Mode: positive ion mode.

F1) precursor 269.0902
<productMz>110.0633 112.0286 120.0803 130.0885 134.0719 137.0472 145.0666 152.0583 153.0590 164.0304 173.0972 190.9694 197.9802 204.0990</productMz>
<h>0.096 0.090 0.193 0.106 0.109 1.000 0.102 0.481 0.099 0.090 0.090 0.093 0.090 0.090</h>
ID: Tentative composition C10H13N4O5+. RT 73 s.
Ranked candidates for C10H12N4O5 [M+H]+: Allopurinol riboside, OCC1OC(n2ncc3c(O)ncnc32)C(O)C1O: 0.10; none of these: 0.90
Annotated peaks: 120.0803 = C8H10N+; 134.0719 = C7H8N3+; 137.0472 = C5H5N4O+; 164.0304 = C3H6N3O5+

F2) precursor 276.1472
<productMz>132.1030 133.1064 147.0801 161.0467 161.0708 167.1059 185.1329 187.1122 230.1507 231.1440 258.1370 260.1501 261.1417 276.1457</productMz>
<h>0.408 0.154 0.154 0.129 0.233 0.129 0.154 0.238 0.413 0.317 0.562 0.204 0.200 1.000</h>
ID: Tentative composition C12H22NO6+. This scan alone may not settle the call. RT 38 s.

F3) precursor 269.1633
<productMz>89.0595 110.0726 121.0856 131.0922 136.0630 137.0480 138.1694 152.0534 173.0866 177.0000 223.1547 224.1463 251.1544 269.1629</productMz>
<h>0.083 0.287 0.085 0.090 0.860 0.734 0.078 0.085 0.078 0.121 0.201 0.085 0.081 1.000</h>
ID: Ion C12H21N4O3+, likely [M+H]+ of C12H20N4O3; structure open. Likely class: Carboxylic acids and derivatives. This scan alone may not settle the call. RT 40 s.
Ranked candidates for C12H20N4O3 [M+H]+: Histidinyl-Leucine, CC(C)CC(NC(=O)C(N)Cc1c[nH]cn1)C(=O)O: 0.16; Histidinyl-Isoleucine, CCC(C)C(NC(=O)C(N)Cc1c[nH]cn1)C(=O)O: 0.10; none of these: 0.74
Annotated peaks: 110.0726 = C5H8N3+; 121.0856 = C5H13O3+; 131.0922 = C4H11N4O+; 223.1547 = C11H19N4O+ loss of CH2O2; 269.1629 = C12H21N4O3+ (precursor)

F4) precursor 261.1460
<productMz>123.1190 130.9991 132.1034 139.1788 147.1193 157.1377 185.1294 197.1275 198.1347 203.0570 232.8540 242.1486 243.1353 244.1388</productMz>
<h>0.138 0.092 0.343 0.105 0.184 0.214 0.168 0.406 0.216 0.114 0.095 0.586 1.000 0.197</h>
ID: Tentatively gamma-Glutamylleucine, CC(C)CC(NC(=O)CCC(N)C(=O)O)C(=O)O or a related isomer (C11H20N2O5, [M+H]+). RT 81 s.

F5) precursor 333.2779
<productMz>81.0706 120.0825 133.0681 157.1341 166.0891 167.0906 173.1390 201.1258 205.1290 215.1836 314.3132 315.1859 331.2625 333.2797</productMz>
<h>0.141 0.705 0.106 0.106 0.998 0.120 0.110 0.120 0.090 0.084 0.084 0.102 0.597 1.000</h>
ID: By mass alone: 120.0825 C8H10N+, 81.0706 C6H9+. RT 46 s.

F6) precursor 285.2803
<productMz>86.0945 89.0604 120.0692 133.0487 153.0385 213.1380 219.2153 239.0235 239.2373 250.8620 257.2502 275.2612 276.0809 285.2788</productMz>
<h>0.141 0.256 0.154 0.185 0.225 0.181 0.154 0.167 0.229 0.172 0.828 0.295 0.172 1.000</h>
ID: Precursor loses C2H4 to 257.2502, C2H6O to 239.2373. By mass alone: 89.0604 C4H9O2+. RT 79 s.

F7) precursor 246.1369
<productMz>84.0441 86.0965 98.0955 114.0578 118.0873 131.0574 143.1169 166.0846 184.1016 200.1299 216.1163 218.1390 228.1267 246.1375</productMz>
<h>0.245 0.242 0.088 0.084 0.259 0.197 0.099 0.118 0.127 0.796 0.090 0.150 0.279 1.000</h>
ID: Precursor loses H2O to 228.1267. By mass alone: 86.0965 C5H12N+. RT 48 s.

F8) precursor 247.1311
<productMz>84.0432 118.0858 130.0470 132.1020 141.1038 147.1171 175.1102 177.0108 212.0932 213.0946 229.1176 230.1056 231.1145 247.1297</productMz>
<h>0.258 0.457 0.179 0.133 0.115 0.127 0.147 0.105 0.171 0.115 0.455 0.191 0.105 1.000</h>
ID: Ion C10H19N2O5+, likely [M+H]+ of C10H18N2O5; structure open. RT 71 s.

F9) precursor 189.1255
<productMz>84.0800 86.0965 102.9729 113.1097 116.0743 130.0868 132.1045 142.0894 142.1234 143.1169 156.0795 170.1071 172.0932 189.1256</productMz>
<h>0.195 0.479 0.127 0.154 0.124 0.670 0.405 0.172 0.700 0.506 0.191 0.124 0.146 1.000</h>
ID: Ion C8H17N2O3+, likely [M+H]+ of C8H16N2O3; structure open. RT 49 s.

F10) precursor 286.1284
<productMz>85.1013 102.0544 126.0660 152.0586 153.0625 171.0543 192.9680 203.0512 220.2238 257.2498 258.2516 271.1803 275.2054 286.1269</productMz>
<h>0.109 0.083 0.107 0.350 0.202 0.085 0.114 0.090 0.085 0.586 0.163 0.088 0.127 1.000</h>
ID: By mass alone: 102.0544 C4H8NO2+, 85.1013 C6H13+. RT 53 s.

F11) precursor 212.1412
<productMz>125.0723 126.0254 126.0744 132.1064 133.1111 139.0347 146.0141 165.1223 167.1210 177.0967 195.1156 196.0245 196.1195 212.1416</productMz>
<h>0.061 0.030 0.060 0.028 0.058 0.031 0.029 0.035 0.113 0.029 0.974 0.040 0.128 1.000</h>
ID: The ion is C10H18N3O2+. This scan alone may not settle the call. RT 40 s.

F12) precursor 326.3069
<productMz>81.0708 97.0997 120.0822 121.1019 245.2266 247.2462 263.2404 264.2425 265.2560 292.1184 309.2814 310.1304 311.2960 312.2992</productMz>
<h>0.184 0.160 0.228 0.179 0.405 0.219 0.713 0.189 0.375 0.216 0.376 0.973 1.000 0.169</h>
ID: Tentative composition C20H40NO2+. RT 62 s.

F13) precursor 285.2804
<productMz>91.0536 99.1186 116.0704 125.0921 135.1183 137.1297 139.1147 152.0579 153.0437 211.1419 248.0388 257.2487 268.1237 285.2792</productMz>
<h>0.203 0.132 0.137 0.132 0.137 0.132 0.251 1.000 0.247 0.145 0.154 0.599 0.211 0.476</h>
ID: Tentative composition C18H37O2+. Much of the strong signal is not assigned to this ion. RT 46 s.

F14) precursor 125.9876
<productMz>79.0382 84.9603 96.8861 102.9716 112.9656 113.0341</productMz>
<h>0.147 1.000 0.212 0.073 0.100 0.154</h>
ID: Likely inorganic or metal-containing ion. RT 47 s.

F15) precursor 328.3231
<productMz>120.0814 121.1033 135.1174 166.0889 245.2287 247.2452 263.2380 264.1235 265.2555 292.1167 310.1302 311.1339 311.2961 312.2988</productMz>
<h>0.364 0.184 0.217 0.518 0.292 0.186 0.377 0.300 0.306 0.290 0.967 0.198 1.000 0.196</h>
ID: Ion C20H42NO2+, likely [M+NH4]+ of C20H38O2; structure open. Much of the strong signal is not assigned to this ion. RT 61 s.

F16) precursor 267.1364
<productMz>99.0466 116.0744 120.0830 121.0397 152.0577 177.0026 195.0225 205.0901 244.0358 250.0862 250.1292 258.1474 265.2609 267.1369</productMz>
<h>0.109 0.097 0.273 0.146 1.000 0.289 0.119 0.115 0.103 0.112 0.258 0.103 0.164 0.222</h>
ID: Tentative composition C13H19N2O4+. This scan alone may not settle the call. RT 81 s.

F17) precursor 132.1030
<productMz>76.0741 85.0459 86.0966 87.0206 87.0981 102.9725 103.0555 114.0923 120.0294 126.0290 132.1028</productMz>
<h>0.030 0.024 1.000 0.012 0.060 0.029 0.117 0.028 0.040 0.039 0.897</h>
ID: Tentatively Leucine, CC(C)CC(N)C(=O)O or a related isomer (C6H13NO2, [M+H]+). Likely class: Carboxylic acids and derivatives. This scan alone may not settle the call. RT 51 s.
Ranked candidates for C6H13NO2 [M+H]+: Leucine, CC(C)CC(N)C(=O)O: 0.56; Isoleucine, CCC(C)C(N)C(=O)O: 0.05; none of these: 0.39
Annotated peaks: 86.0966 = C5H12N+ loss of CH2O2; 132.1028 = C6H14NO2+ (precursor)

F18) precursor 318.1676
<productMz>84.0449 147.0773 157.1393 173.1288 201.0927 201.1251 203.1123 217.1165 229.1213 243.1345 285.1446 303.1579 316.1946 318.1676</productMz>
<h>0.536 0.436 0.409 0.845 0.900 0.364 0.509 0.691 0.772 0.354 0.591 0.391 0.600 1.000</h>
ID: Tentative composition C13H24N3O6+. This scan alone may not settle the call. RT 82 s.

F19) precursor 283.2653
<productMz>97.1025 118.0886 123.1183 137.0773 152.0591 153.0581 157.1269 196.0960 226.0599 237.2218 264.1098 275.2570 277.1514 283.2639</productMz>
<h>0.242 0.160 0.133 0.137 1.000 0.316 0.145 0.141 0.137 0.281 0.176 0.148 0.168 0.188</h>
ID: Tentative composition C18H35O2+. Much of the strong signal is not assigned to this ion. RT 52 s.

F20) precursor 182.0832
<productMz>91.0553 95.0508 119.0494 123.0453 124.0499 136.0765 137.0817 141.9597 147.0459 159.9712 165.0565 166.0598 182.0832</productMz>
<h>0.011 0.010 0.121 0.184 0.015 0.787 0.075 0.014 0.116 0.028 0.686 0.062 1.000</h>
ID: [M+H]+ of C9H11NO3, probably Tyrosine, NC(Cc1ccc(O)cc1)C(=O)O. Likely class: Carboxylic acids and derivatives. RT 35 s.
Ranked candidates for C9H11NO3 [M+H]+: Tyrosine, NC(Cc1ccc(O)cc1)C(=O)O: 0.90; none of these: 0.10
Annotated peaks: 119.0494 = C8H7O+ loss of CH5NO2; 123.0453 = C7H7O2+ loss of C2H5NO; 136.0765 = C8H10NO+ tyrosine immonium; 147.0459 = C9H7O2+ loss of H2O + NH3; 165.0565 = C9H9O3+ loss of NH3; 182.0832 = C9H12NO3+ (precursor)

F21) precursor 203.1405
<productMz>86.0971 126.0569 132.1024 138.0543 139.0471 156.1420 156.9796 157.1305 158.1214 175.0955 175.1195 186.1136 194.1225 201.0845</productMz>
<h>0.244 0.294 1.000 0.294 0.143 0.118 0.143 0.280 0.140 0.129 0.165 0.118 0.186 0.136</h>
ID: Tentative formulas, best first: C9H19N2O3+ (36% of fragment height). Precursor loses NH3 to 186.1136. By mass alone: 86.0971 C5H12N+. RT 43 s.

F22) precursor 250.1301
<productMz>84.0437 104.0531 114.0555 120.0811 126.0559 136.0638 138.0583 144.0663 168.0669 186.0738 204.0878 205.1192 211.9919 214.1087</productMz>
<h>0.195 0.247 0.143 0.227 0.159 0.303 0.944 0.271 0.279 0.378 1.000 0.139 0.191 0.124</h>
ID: Ion C10H20NO6+, likely [M+H]+ of C10H19NO6; structure open. Likely class: Organooxygen compounds. RT 61 s.
Ranked candidates for C10H19NO6 [M+H]+: CCOC1OC(CO)C(O)C(O)C1NC(C)=O: 0.38; COC1OC(CO)C(O)C(OC)C1NC(C)=O: 0.10; none of these: 0.52
Annotated peaks: 84.0437 = C4H6NO+; 114.0555 = C5H8NO2+; 120.0811 = C8H10N+; 126.0559 = C6H8NO2+; 144.0663 = C6H10NO3+; 168.0669 = C8H10NO3+ loss of C2H10O3; 204.0878 = C8H14NO5+ loss of C2H6O; 214.1087 = C10H16NO4+ loss of 2 H2O

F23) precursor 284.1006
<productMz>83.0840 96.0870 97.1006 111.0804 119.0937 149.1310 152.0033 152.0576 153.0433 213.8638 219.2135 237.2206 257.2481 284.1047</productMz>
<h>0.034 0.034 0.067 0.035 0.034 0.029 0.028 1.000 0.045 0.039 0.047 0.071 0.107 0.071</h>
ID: Tentative composition C10H14N5O5+. Likely class: Purine nucleosides. RT 65 s.
Ranked candidates for C10H13N5O5 [M+H]+: Guanosine, Nc1nc2c(ncn2C2OC(CO)C(O)C2O)c(=O)[nH]1: 0.11; none of these: 0.89
Annotated peaks: 97.1006 = C7H13+; 152.0576 = C5H6N5O+

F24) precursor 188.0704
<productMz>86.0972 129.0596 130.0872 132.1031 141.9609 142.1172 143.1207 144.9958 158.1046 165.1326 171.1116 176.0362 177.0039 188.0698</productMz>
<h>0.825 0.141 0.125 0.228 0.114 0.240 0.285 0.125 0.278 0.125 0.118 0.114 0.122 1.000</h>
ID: Tentative composition C11H10NO2+. Possibly formed in the source. Much of the strong signal is not assigned to this ion. RT 45 s.

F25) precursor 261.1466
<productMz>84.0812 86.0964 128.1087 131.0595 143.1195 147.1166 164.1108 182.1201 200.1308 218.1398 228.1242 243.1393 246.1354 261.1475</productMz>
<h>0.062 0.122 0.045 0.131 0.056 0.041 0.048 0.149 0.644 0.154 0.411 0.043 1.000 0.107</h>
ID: Ion C11H21N2O5+, likely [M+H]+ of C11H20N2O5; structure open. RT 49 s.

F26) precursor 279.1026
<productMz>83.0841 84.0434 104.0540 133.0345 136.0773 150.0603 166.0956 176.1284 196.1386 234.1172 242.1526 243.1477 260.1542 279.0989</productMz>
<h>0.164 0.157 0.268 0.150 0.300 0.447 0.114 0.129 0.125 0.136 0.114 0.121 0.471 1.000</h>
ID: Precursor loses C5H7NO3 to 150.0603. By mass alone: 136.0773 C8H10NO+. RT 74 s.

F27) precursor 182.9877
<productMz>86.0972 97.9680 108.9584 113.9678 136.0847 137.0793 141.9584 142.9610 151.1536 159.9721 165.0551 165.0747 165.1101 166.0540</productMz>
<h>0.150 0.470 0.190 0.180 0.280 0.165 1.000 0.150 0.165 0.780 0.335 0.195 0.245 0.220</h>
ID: Likely inorganic or metal-containing ion. This scan alone may not settle the call. RT 56 s.

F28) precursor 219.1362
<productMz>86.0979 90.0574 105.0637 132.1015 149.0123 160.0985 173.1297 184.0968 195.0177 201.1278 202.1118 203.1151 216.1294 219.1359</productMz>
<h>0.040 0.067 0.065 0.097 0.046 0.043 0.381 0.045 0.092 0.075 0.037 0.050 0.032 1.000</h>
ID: Ion C9H19N2O4+, likely [M+H]+ of C9H18N2O4; structure open. Likely class: Carboxylic acids and derivatives. This scan alone may not settle the call. RT 68 s.
Ranked candidates for C9H18N2O4 [M+H]+: Serylleucine, CC(C)CC(NC(=O)C(N)CO)C(=O)O: 0.17; CC(C)CC(NC(=O)C(O)CN)C(=O)O: 0.07; none of these: 0.76
Annotated peaks: 86.0979 = C5H12N+; 132.1015 = C6H14NO2+ loss of C3H5NO2; 160.0985 = C7H14NO3+ loss of C2H5NO; 173.1297 = C8H17N2O2+ loss of CH2O2; 184.0968 = C9H14NO3+ loss of H2O + NH3; 219.1359 = C9H19N2O4+ (precursor)

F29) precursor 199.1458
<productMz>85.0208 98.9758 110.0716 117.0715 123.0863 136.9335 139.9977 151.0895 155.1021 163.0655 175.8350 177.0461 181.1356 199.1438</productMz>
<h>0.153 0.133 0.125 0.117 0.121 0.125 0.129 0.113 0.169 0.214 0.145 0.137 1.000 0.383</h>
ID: Tentative composition C10H19N2O2+. This scan alone may not settle the call. RT 78 s.

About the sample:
Sample origin: Mus musculus
MS platform: maXis
Preparation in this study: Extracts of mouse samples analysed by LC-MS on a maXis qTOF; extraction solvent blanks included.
Run details: genotype: Cd8a knockout; model: MUP-uPA
Dataset: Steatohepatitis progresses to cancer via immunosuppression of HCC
Keywords: HCC, NAFLD, NASH
